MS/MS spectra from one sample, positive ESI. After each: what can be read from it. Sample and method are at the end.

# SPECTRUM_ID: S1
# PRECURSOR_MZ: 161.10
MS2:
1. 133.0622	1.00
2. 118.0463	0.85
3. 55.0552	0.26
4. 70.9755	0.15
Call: Likely inorganic or metal-containing ion. A better scan would help confirm this. (p = 0.78). Retention 1.8 min.

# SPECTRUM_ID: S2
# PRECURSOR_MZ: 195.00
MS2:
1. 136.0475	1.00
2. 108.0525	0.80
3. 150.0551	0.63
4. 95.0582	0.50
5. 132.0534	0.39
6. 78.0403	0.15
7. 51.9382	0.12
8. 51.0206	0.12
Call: Likely inorganic or metal-containing ion. A better scan would help confirm this. (p = 0.78). Retention 1.8 min.

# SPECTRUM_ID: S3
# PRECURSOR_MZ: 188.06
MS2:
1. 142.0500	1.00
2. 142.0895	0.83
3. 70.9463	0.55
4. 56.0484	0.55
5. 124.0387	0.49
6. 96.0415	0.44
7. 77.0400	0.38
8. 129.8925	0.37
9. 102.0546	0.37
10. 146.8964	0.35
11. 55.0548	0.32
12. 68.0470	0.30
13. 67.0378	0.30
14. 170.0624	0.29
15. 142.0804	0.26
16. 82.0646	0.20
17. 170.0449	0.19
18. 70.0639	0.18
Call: Likely inorganic or metal-containing ion. A better scan would help confirm this. (p = 0.78). Retention 1.8 min.

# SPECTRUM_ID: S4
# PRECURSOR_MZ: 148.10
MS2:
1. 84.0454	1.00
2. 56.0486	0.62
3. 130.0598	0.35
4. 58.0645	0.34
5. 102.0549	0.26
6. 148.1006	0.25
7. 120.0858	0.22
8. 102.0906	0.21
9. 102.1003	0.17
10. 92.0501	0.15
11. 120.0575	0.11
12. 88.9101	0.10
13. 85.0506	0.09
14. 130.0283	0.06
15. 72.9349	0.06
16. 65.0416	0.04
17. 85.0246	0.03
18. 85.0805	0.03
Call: Likely inorganic or metal-containing ion. A better scan would help confirm this. (p = 0.78). Retention 1.8 min.

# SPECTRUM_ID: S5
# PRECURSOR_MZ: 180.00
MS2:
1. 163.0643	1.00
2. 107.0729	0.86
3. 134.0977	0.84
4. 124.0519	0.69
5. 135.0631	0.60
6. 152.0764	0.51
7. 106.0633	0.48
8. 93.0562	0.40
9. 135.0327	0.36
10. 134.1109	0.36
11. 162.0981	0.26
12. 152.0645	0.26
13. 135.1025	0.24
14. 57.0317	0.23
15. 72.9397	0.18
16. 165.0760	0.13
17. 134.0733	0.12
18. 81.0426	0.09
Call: Likely inorganic or metal-containing ion. A better scan would help confirm this. (p = 0.78). Retention 1.8 min.

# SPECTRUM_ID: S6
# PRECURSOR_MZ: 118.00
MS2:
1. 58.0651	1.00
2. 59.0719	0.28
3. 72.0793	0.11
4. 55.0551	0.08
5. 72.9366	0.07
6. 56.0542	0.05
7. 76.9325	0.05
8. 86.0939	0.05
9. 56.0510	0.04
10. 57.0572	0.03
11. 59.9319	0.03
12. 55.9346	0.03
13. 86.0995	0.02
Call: Likely inorganic or metal-containing ion. A better scan would help confirm this. (p = 0.78). Retention 1.8 min.

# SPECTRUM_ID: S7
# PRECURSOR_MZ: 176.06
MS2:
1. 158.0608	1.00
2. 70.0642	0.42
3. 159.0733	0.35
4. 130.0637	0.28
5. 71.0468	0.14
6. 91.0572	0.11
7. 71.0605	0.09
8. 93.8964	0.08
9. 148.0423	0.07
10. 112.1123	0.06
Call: Likely inorganic or metal-containing ion. A better scan would help confirm this. (p = 0.78). Retention 1.8 min.

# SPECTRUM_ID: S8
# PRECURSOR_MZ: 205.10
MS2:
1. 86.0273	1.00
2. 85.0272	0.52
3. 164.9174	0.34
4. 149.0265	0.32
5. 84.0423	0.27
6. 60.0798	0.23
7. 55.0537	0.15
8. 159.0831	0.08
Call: Likely inorganic or metal-containing ion. A better scan would help confirm this. (p = 0.78). Retention 1.8 min.

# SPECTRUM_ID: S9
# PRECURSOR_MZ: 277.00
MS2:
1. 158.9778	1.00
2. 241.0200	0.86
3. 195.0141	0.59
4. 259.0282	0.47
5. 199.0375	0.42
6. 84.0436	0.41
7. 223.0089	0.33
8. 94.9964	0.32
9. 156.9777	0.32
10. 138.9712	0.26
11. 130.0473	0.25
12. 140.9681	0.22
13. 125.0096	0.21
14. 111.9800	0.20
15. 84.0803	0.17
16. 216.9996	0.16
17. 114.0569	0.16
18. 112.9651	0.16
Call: Likely inorganic or metal-containing ion. A better scan would help confirm this. (p = 0.78). Retention 1.8 min.

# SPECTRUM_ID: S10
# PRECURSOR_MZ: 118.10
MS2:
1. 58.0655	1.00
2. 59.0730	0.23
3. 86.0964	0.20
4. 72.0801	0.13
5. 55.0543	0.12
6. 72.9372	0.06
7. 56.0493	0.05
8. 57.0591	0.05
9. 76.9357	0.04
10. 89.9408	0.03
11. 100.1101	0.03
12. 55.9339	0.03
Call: Unknown. Retention 1.8 min.

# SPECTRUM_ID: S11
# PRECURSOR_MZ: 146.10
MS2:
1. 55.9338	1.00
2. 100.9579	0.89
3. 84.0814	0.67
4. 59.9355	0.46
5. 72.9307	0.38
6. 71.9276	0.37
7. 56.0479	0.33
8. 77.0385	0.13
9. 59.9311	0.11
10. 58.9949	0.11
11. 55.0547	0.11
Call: Likely inorganic or metal-containing ion. A better scan would help confirm this. (p = 0.78). Retention 1.8 min.

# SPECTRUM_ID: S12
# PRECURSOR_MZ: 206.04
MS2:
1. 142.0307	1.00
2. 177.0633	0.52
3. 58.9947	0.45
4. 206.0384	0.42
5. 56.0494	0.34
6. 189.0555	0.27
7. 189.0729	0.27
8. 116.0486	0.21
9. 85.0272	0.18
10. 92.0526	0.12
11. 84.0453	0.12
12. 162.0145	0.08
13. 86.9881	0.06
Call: Likely inorganic or metal-containing ion. A better scan would help confirm this. (p = 0.78). Retention 1.8 min.

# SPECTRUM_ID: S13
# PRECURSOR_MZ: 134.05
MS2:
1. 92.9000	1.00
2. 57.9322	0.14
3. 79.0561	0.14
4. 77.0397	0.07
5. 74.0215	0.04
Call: Likely inorganic or metal-containing ion. A better scan would help confirm this. (p = 0.78). Retention 1.8 min.

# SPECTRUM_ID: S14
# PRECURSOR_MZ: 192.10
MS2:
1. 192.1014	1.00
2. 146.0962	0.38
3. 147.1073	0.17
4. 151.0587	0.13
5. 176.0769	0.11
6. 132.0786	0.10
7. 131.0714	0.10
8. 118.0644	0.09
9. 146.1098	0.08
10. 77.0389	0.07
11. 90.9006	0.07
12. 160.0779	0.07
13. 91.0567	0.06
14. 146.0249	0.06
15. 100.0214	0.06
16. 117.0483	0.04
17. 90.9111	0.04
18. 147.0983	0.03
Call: Likely inorganic or metal-containing ion. A better scan would help confirm this. (p = 0.78). Retention 1.8 min.

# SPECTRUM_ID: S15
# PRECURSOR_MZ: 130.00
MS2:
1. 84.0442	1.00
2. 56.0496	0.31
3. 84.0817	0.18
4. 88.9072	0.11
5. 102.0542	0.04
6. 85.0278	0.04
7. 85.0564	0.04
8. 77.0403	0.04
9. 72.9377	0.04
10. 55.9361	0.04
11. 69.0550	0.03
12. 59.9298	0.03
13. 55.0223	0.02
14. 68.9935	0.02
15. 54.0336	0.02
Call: Likely inorganic or metal-containing ion. A better scan would help confirm this. (p = 0.78). Retention 1.8 min.

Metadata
Organism or sample type: Mus musculus
Instrument: ABI Sciex 5600 TripleTOF
Genotype: wild type
Treatment: none (chow diet)
Material: serum
Run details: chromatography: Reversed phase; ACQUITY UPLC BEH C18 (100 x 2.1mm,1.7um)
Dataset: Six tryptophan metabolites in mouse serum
